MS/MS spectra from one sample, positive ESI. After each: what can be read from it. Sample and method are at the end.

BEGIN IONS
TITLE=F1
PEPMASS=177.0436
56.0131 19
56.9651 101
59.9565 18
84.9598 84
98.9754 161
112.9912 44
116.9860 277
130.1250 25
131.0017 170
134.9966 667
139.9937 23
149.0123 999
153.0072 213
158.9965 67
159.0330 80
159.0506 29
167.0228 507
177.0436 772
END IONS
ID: Probably not a sample metabolite as such: calcium adduct ion, CaC5H13O4+. Observed at 357 s.

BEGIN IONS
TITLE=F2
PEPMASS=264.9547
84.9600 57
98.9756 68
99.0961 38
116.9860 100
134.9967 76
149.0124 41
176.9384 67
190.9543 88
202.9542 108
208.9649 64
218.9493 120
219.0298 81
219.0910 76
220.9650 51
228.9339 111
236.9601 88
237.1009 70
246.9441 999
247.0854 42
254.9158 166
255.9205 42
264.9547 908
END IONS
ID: Likely inorganic or metal-containing ion. Observed at 357 s.

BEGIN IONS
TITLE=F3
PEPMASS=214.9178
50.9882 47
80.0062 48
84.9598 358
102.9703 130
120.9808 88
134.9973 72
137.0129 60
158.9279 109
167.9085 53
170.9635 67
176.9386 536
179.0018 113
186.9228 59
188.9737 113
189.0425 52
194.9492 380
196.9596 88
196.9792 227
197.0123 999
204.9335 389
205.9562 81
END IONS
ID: Likely inorganic or metal-containing ion. Observed at 358 s.

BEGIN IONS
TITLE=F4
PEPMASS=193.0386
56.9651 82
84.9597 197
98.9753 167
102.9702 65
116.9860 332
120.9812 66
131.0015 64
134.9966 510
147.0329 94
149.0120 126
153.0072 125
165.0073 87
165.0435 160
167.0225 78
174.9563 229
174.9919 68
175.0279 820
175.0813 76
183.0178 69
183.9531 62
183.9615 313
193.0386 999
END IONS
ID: Probably not a sample metabolite as such: calcium adduct ion, CaC5H13O5+. Observed at 358 s.

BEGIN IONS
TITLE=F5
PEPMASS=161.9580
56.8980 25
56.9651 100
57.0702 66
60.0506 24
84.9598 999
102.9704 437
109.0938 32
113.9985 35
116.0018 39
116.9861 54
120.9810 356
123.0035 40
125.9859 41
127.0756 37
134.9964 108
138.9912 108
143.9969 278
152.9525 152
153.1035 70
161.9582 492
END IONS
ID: Likely inorganic or metal-containing ion. Observed at 359 s.

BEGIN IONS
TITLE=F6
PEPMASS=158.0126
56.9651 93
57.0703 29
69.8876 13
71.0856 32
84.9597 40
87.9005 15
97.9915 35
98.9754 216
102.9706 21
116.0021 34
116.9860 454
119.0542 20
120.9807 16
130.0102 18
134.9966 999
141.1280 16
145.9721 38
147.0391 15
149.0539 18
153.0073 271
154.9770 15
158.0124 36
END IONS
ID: Probably not a sample metabolite as such: calcium adduct ion, CaC4H8NO3+. Observed at 360 s.

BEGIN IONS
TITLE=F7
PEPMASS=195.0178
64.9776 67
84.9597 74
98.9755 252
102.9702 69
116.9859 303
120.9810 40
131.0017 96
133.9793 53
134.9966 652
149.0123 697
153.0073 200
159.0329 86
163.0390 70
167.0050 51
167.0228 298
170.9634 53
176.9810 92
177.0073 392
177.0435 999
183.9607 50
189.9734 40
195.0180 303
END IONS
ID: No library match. No confident formula. Mass differences fit H2O to 177.0073, CO to 167.0228, CH2O2 to 149.0123, C2H4O2 to 134.9966. Observed at 360 s.

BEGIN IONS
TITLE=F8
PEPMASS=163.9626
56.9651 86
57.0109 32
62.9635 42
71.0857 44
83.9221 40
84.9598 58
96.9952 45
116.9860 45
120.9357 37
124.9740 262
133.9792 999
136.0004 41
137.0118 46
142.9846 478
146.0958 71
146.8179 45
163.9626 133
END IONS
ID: Likely inorganic or metal-containing ion. Observed at 360 s.

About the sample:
Instrument: Q Exactive HF
Sample metadata: method: positive mode LC-MS/MS, Q Exactive HF; run type: blank
Project: DOM Interlab-LCMS 2021 - Lab24
